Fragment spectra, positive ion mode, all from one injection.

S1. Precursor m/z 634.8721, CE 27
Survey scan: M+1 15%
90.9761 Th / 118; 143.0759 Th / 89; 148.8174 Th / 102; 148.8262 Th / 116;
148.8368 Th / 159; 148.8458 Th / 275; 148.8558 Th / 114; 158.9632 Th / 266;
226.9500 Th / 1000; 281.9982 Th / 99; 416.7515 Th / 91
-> Likely inorganic or metal-containing ion. (p = 0.80). Retention time: 16 s.

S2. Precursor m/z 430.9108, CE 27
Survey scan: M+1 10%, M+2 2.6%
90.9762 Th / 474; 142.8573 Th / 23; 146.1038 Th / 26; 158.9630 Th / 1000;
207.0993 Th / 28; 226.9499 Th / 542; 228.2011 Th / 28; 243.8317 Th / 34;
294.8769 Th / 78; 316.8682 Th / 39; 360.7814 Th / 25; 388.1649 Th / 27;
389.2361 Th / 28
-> Likely inorganic or metal-containing ion. (p = 0.80). Retention time: 22 s.

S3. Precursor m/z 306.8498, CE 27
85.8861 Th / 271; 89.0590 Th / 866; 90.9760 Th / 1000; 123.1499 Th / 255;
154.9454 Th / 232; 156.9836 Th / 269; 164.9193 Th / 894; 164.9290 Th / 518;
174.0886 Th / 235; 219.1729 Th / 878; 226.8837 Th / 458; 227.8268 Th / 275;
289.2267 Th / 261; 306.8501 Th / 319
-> Likely inorganic or metal-containing ion. A better scan would help confirm this. (p = 0.78) The spectrum may be mixed. Retention time: 10 s.

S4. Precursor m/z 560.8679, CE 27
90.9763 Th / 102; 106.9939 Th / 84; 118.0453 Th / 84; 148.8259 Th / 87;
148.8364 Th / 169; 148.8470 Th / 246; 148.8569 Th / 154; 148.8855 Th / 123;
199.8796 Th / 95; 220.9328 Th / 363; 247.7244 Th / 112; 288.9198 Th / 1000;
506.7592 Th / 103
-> Likely inorganic or metal-containing ion. (p = 0.80). Retention time: 22 s.

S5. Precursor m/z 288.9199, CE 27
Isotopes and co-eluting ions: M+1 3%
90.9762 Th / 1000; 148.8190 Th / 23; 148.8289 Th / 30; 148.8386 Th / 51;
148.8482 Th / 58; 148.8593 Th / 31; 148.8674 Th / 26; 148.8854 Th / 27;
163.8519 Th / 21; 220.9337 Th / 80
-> Likely inorganic or metal-containing ion. (p = 0.65). Retention time: 11 s.

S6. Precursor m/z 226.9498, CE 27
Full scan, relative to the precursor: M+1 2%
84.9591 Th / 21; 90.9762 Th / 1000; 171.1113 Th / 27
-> Probably not a sample metabolite as such: salt cluster ion, C3HO4F3Na3+. (p = 0.97). Retention time: 14 s.

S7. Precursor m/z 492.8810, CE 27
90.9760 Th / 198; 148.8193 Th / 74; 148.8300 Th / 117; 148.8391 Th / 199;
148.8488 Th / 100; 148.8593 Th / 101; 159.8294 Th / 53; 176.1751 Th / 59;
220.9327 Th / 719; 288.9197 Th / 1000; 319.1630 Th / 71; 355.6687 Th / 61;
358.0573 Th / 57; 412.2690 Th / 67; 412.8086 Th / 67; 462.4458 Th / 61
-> Likely inorganic or metal-containing ion. (p = 0.80). Retention time: 25 s.

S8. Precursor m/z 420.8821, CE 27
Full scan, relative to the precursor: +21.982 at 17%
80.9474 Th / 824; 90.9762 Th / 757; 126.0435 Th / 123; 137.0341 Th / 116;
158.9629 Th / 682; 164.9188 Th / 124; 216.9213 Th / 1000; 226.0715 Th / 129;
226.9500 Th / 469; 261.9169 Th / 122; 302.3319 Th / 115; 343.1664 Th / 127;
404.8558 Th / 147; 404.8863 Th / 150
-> Likely inorganic or metal-containing ion. (p = 0.80). Retention time: 15 s.

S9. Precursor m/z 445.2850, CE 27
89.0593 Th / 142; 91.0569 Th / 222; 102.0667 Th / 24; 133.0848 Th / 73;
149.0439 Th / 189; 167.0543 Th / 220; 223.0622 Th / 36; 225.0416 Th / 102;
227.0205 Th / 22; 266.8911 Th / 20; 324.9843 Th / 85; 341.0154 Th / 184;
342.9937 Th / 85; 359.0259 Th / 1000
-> Likely siloxane background ion. (p = 0.95) The spectrum may be mixed. Retention time: 10 s.

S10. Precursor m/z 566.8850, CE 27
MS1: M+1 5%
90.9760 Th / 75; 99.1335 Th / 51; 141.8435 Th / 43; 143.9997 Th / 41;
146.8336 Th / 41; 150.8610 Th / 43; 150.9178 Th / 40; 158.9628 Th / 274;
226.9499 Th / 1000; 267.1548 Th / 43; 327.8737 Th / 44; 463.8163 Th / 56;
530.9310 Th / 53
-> Likely inorganic or metal-containing ion. (p = 0.80). Retention time: 25 s.

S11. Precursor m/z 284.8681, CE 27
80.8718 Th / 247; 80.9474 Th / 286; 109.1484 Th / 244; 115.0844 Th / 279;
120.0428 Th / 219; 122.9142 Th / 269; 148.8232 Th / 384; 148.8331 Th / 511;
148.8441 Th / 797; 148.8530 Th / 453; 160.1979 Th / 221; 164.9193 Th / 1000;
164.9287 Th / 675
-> Likely inorganic or metal-containing ion. A better scan would help confirm this. (p = 0.78) The spectrum may be mixed. Retention time: 31 s.

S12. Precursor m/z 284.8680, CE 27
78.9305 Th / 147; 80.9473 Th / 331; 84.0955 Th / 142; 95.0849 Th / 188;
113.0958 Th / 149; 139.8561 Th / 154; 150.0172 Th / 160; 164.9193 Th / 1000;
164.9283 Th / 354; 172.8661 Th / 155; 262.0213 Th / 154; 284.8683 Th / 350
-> Likely inorganic or metal-containing ion. A better scan would help confirm this. (p = 0.78) The spectrum may be mixed. Retention time: 10 s.

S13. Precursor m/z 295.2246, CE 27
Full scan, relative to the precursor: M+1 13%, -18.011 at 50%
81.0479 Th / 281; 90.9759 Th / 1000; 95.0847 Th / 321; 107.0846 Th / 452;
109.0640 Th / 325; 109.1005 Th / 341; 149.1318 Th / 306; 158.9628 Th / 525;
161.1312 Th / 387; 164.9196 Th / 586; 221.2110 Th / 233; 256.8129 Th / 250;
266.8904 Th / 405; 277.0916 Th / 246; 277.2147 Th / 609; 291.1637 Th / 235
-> Fragments with one fitting formula: 161.1312 C12H17+, 149.1318 C11H17+, 109.1005 C8H13+, 109.0640 C7H9O+, 107.0846 C8H11+, 95.0847 C7H11+. Retention time: 17 s.

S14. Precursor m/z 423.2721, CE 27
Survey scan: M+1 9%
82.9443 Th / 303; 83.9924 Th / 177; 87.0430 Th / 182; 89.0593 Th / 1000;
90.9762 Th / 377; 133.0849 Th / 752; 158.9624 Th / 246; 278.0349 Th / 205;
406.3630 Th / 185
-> Fragments with one fitting formula: 89.0593 C4H9O2+, 87.0430 C4H7O2+. Often a marker: 89.0593 (polyethylene glycol unit); isomers are possible. Retention time: 28 s.

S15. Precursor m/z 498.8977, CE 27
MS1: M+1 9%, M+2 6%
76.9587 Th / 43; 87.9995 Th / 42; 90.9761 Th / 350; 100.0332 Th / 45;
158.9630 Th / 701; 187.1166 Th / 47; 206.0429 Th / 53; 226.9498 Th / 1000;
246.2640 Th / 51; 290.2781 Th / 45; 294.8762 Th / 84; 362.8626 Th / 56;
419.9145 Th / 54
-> Probably not a sample metabolite as such: salt cluster ion, C7H3O10F6Na6+. (p = 0.96). Retention time: 25 s.

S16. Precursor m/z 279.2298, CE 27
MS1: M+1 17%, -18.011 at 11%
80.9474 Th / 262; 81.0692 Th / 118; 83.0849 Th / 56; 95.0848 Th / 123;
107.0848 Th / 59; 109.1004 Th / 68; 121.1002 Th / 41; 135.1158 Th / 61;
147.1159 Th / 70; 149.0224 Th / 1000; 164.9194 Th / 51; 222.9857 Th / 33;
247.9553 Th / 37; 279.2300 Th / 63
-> Fragments with one fitting formula: 147.1159 C11H15+, 135.1158 C10H15+, 109.1004 C8H13+, 107.0848 C8H11+, 95.0848 C7H11+, 83.0849 C6H11+, 81.0692 C6H9+. Retention time: 8 s.

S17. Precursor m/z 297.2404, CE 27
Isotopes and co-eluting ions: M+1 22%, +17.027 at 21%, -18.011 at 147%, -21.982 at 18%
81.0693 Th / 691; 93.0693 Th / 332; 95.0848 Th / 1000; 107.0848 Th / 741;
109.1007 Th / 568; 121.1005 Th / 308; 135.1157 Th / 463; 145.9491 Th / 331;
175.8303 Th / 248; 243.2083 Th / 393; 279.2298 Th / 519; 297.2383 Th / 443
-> Ranked ion formulas (unconfirmed): C16H34NaO3+ (score 0.09, explains 68%). Losses from the precursor: 3 H2O to 243.2083. Fragments with one fitting formula: 135.1157 C10H15+, 121.1005 C9H13+, 109.1007 C8H13+, 107.0848 C8H11+, 95.0848 C7H11+, 93.0693 C7H9+, 81.0693 C6H9+. Retention time: 16 s.

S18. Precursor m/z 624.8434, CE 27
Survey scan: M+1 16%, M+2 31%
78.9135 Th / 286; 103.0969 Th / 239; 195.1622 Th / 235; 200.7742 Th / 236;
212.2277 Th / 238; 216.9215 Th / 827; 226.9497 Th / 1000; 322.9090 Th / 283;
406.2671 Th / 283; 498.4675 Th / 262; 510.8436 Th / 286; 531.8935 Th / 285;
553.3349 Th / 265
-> Likely inorganic or metal-containing ion. A better scan would help confirm this. (p = 0.78). Retention time: 15 s.

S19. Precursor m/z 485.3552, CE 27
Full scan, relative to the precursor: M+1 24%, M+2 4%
102.0907 Th / 374 <C5H12NO+>; 123.1159 Th / 23 <C9H15+>; 128.1062 Th / 21 <C7H14NO+>; 184.1683 Th / 164 <C11H22NO+ from *C1CC(C)(C)N(CCO)C(C)(C)C1>;
202.1058 Th / 10; 302.1939 Th / 126 <C15H28NO5+ from *OC(=O)CCC(=O)OC1CC(C)(C)N(CCO)C(C)(C)C1>; 385.2667 Th / 28 <C20H37N2O5+>; 424.3035 Th / 18 <C24H42NO5+ loss of C2H7NO>;
485.3549 Th / 1000 <C26H49N2O6+ precursor>
-> [M+H]+ of C26H48N2O6, probably CC1(C)CC(OC(=O)CCC(=O)OC2CC(C)(C)N(CCO)C(C)(C)C2)CC(C)(C)N1CCO. (p = 0.70). Retention time: 31 s.
Ranked candidates for C26H48N2O6 [M+H]+: 70% CC1(C)CC(OC(=O)CCC(=O)OC2CC(C)(C)N(CCO)C(C)(C)C2)CC(C)(C)N1CCO; 4% CCON1C(C)(C)CC(OC(=O)CCC(=O)OC2CC(C)(C)N(OCC)C(C)(C)C2)CC1(C)C; 26% other

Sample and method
Species: Helicoverpa armigera
Acquired on: Thermo Fusion Tribrid Orbitrap
Medium: artificial diet
Method: positive mode
Time: late response (48 h)
Material: whole larvae
Treatment: artificial diet (control)
This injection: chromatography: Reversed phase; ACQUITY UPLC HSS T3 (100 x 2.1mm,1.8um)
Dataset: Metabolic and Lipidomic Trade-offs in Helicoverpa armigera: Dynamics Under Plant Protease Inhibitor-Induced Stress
